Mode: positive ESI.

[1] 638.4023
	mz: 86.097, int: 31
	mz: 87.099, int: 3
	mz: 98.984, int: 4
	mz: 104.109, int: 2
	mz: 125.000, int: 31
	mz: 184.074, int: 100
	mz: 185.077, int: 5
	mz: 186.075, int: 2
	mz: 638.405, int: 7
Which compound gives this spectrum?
A weak lead: PC 23:1;O2, C31H60NO10P, [M+H]+. Observed at 3.4 min.

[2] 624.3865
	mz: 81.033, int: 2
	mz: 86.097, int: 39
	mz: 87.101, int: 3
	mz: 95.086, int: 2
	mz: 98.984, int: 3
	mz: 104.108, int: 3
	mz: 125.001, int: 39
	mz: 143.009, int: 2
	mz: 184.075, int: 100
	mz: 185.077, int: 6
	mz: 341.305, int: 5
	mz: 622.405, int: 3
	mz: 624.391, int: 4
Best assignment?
Main product ions: 341.305 C21H41O3+, 86.097 C5H12N+. A weak lead: PC 22:1;O2, C30H58NO10P, [M+H]+. Observed at 3.4 min.

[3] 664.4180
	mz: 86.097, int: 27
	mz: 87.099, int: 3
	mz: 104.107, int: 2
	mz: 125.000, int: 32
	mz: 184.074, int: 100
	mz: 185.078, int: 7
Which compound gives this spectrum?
Tentative composition C33H63NO10P+. Observed at 3.4 min.

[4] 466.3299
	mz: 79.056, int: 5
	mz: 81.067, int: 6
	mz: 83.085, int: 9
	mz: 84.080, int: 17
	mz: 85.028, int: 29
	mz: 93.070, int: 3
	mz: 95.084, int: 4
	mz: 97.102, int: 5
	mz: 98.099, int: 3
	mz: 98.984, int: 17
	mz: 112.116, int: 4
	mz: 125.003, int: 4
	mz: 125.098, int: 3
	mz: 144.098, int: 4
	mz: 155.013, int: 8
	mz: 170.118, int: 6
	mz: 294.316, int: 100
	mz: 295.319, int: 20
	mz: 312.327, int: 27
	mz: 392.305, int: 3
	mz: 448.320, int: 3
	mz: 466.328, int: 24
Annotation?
Fragments: 294.316 C20H40N+, 85.028 C4H5O2+. Likely formula C23H48NO6P ([M+H]+, ion C23H49NO6P+). Class: Glycerophospholipids. Observed at 3.4 min.

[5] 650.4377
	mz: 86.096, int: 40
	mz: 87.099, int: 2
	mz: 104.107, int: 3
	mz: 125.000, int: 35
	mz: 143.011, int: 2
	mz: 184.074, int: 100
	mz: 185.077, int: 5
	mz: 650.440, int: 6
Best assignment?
Probably PC 25:1;O, C33H65NO9P, as [M]+. Observed at 3.5 min.

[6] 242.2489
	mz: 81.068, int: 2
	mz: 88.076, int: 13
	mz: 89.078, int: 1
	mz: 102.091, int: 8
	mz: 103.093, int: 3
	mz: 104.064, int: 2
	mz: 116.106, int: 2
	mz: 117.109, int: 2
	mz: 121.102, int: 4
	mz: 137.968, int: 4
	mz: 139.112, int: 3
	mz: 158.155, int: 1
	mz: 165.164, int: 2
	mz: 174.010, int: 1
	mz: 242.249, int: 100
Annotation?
Main product ions: 121.102 C9H13+, 116.106 C6H14NO+, 102.091 C5H12NO+, 88.076 C4H10NO+. Likely formula C15H31NO ([M+H]+, ion C15H32NO+). Observed at 3.5 min.
Possible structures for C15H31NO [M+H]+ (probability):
- Pentadecanamide, CCCCCCCCCCCCCCC(N)=O, p=0.20
- N-tridecylacetamide, CCCCCCCCCCCCCNC(C)=O, p=0.04
- N-hexyl-7-methyloctanamide, CCCCCCNC(=O)CCCCCC(C)C, p=0.03
- none of these, p=0.73

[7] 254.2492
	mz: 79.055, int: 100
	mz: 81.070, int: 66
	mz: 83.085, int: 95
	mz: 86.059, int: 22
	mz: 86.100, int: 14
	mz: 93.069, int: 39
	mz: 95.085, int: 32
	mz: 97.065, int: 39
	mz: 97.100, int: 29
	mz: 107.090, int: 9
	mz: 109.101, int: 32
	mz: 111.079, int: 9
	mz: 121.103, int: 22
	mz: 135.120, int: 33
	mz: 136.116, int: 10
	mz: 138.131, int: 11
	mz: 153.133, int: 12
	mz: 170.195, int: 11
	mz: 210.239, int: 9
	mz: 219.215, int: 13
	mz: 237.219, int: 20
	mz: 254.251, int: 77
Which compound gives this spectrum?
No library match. Tentative formulas, best first: C16H32NO+ (50% of fragment height). If C16H32NO+: fragment formulas: 109.101 C8H13+, 97.065 C6H9O+, 93.069 C7H9+, 83.085 C6H11+, 81.070 C6H9+, 79.055 C6H7+. Observed at 3.4 min.

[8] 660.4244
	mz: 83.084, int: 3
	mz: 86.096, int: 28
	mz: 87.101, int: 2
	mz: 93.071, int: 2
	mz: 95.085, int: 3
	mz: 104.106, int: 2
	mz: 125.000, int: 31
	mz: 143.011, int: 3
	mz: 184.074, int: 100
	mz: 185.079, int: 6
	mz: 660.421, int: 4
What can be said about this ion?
A weak lead: PC 26:2;O2, C34H64NO10P, [M+H-H2O]+. Observed at 3.5 min.

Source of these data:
Species: Mus musculus
Instrument: maXis
Material: heart tissue
Health: uninfected control
Title: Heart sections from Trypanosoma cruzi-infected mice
